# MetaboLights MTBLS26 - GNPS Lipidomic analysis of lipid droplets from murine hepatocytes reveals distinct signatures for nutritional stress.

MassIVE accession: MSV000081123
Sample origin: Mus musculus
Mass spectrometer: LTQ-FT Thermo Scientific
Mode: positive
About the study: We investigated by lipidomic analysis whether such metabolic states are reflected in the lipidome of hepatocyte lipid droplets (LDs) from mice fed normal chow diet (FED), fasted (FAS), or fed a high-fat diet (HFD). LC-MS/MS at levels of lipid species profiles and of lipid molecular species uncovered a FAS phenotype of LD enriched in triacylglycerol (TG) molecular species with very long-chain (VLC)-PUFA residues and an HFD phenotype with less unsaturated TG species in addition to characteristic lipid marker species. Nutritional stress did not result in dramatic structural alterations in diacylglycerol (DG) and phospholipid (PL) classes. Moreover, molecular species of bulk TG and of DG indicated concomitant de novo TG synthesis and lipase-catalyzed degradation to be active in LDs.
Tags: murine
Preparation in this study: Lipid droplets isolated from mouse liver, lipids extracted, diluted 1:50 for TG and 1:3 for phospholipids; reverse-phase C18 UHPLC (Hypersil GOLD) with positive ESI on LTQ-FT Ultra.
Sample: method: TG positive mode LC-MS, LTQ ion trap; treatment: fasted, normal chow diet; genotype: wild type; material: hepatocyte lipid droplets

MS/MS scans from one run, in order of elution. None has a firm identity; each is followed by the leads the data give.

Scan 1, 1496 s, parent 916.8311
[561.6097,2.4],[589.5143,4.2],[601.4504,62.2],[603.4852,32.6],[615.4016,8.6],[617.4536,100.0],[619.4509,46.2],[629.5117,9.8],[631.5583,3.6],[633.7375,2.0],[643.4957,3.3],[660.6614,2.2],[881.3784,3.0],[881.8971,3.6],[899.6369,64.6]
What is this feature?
Tentative composition C58H110NO6+. Some main peaks are unassigned, so the spectrum may be mixed.

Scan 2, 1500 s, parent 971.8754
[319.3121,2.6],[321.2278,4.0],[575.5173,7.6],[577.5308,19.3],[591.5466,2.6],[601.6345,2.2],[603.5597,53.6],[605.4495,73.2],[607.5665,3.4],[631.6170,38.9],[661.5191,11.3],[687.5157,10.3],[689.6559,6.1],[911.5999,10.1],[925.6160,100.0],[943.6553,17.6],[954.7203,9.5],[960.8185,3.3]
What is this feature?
Tentative composition C61H115N2O6+. Another ion of the same compound would help confirm this.
Annotated peaks: 575.5173: C36H67N2O3+; 577.5308: C36H69N2O3+; 603.5597: C36H75O6+; 605.4495: C35H61N2O6+; 631.6170: C41H79N2O2+; 661.5191: C39H69N2O6+; 689.6559: C44H85N2O3+

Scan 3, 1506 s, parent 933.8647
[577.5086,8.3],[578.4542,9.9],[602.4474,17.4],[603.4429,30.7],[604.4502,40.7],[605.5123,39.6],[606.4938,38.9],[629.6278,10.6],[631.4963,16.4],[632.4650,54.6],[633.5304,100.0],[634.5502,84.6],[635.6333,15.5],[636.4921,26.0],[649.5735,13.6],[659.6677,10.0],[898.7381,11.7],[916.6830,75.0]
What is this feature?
Tentative composition C58H113N2O6+. Another ion of the same compound would help confirm this.
Annotated peaks: 605.5123: C38H69O5+; 629.6278: C43H81O2+; 635.6333: C42H83O3+; 649.5735: C41H77O5+; 659.6677: C45H87O2+

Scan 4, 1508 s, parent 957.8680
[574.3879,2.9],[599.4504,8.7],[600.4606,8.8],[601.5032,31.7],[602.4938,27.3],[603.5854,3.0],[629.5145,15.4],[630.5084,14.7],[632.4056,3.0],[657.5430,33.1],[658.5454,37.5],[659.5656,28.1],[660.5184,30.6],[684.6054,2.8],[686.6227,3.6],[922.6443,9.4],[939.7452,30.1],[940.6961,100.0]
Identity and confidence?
Tentative composition C61H114NO6+. What was isolated is the M+1 isotope of that ion.

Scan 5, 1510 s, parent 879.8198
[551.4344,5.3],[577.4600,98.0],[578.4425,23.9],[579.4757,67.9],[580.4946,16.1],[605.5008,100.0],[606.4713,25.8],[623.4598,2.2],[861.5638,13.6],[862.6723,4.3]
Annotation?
Tentative composition C55H108NO6+. What was isolated is the M+1 isotope of that ion.

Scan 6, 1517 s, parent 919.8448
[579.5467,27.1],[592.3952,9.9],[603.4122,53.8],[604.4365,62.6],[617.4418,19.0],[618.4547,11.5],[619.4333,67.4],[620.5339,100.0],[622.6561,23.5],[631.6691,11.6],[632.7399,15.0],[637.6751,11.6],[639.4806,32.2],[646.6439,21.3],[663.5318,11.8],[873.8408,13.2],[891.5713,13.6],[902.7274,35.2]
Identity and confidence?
Tentative composition C57H111N2O6+. Another ion of the same compound would help confirm this. Some main peaks are unassigned, so the spectrum may be mixed.

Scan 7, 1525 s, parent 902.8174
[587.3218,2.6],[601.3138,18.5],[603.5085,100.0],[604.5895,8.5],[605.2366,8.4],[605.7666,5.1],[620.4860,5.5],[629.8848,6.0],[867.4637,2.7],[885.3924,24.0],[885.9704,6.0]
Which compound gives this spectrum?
The ion is C57H108NO6+. This scan alone may not settle the call. Some main peaks are unassigned, so the spectrum may be mixed.

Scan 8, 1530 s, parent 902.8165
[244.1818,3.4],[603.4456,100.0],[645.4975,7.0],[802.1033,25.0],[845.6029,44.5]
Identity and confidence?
Tentative composition C57H108NO6+. Some main peaks are unassigned, so the spectrum may be mixed.

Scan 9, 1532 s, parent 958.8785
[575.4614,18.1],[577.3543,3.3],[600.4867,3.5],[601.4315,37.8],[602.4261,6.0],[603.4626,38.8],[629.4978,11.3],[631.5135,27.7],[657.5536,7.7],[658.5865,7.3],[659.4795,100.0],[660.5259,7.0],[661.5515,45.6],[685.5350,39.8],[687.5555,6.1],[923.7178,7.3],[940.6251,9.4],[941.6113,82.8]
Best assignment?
Tentative composition C61H116NO6+. Some main peaks are unassigned, so the spectrum may be mixed.

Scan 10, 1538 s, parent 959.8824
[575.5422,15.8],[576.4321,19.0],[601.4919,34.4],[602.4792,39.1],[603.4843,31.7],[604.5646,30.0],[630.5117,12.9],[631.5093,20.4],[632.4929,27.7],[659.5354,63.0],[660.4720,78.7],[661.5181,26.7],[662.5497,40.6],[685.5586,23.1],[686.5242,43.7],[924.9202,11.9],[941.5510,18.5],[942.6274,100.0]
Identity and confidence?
Tentative composition C61H116NO6+. What was isolated is the M+1 isotope of that ion.

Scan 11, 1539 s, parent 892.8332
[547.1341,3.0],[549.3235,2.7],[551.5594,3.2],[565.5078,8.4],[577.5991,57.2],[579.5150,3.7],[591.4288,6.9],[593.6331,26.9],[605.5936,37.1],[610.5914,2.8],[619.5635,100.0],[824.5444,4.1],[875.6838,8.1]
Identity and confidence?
Tentative composition C56H110NO6+.

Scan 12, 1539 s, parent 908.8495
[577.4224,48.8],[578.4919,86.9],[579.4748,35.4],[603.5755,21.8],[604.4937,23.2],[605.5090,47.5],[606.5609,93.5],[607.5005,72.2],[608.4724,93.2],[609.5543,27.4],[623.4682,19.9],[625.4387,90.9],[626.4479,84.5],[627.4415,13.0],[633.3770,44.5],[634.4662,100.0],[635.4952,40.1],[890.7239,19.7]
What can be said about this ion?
Tentative composition C57H112NO6+. What was isolated is the M+2 isotope of that ion.

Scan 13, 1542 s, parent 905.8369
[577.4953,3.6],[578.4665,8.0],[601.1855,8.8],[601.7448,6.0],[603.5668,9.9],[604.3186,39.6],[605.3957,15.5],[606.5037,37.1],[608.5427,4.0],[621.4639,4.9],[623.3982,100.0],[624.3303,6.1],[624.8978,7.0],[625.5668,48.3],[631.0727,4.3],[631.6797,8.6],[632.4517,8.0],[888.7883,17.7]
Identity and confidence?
Tentative composition C57H110NO6+. What was isolated is the M+1 isotope of that ion.

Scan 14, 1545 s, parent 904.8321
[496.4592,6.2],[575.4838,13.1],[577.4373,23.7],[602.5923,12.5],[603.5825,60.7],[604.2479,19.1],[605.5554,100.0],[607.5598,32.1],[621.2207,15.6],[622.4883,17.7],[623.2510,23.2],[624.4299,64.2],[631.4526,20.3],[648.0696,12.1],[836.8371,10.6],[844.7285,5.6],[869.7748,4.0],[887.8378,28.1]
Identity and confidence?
Tentative composition C57H110NO6+. Some main peaks are unassigned, so the spectrum may be mixed.

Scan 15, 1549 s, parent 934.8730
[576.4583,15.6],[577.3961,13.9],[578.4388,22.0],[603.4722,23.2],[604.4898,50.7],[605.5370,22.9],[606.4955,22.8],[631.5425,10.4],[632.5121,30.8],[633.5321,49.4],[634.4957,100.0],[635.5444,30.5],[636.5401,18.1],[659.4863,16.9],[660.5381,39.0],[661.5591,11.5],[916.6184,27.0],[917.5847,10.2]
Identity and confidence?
Tentative composition C59H114NO6+. What was isolated is the M+2 isotope of that ion.

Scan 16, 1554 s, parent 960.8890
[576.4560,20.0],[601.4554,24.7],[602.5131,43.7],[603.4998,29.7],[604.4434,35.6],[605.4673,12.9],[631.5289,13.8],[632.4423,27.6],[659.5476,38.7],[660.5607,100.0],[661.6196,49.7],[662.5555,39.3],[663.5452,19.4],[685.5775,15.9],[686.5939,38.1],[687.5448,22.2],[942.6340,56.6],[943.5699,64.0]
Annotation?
Tentative composition C61H118NO6+. This scan alone may not settle the call. Some main peaks are unassigned, so the spectrum may be mixed.

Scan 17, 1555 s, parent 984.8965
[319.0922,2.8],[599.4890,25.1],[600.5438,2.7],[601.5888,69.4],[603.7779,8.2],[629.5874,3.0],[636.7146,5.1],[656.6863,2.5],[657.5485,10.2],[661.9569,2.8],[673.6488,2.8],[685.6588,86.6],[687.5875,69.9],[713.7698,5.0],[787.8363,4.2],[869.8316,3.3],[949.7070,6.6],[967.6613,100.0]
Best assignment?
Tentative composition C63H118NO6+.
Annotated peaks: 601.5888: C41H77O2+; 657.5485: C42H73O5+; 687.5875: C44H79O5+

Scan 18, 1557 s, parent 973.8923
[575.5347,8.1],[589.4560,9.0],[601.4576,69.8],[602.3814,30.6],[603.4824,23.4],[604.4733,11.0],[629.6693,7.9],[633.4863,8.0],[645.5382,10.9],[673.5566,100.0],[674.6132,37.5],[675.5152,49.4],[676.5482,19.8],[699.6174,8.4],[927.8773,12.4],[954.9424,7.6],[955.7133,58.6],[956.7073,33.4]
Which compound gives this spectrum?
Tentative composition C61H117N2O6+. Another ion of the same compound would help confirm this. Some main peaks are unassigned, so the spectrum may be mixed.

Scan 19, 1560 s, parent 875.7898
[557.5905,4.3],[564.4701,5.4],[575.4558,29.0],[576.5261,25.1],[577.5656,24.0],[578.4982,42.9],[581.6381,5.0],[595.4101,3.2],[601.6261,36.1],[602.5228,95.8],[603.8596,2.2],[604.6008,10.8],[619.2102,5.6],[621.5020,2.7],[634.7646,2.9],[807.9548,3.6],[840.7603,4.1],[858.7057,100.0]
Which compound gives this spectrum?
Tentative composition C55H104NO6+. What was isolated is the M+1 isotope of that ion.

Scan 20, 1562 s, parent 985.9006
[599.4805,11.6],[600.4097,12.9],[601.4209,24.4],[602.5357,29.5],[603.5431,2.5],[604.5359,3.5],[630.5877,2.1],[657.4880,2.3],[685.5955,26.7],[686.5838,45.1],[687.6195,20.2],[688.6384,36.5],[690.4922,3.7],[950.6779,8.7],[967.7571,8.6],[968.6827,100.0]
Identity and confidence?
Tentative composition C63H118NO6+. What was isolated is the M+1 isotope of that ion.

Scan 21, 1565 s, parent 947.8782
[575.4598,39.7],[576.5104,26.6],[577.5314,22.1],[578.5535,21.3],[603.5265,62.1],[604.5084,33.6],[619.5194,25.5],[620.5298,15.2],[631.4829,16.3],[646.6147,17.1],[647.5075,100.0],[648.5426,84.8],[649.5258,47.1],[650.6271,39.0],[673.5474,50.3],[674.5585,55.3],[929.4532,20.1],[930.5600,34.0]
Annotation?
Tentative composition C59H115N2O6+. Another ion of the same compound would help confirm this.
Annotated peaks: 577.5314: C36H69N2O3+; 578.5535: C37H72NO3+; 603.5265: C34H71N2O6+; 620.5298: C38H70NO5+; 646.6147: C42H80NO3+

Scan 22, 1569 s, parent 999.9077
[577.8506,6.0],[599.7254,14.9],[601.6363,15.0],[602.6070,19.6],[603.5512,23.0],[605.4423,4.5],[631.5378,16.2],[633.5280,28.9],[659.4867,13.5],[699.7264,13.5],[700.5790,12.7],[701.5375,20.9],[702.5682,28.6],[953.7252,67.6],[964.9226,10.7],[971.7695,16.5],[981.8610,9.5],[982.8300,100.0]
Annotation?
Tentative composition C63H119N2O6+. Another ion of the same compound would help confirm this. Some main peaks are unassigned, so the spectrum may be mixed.

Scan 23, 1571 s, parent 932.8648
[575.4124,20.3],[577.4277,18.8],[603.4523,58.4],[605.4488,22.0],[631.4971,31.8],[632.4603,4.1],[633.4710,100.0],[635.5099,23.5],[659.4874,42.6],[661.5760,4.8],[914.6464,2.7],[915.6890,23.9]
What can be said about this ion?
Tentative composition C59H114NO6+. Some main peaks are unassigned, so the spectrum may be mixed.

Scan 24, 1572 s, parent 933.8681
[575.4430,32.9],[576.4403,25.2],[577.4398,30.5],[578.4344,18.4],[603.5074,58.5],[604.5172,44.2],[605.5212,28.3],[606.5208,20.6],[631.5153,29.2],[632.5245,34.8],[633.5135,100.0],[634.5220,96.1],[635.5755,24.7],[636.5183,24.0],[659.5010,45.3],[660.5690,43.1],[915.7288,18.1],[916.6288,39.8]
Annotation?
Tentative composition C59H114NO6+. What was isolated is the M+1 isotope of that ion.

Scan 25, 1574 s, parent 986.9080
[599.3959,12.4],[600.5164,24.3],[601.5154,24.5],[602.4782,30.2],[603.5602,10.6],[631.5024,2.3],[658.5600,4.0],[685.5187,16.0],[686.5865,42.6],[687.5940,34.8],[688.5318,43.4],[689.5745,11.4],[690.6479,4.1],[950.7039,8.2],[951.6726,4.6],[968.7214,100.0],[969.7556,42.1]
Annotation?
Tentative composition C63H120NO6+. Some main peaks are unassigned, so the spectrum may be mixed.
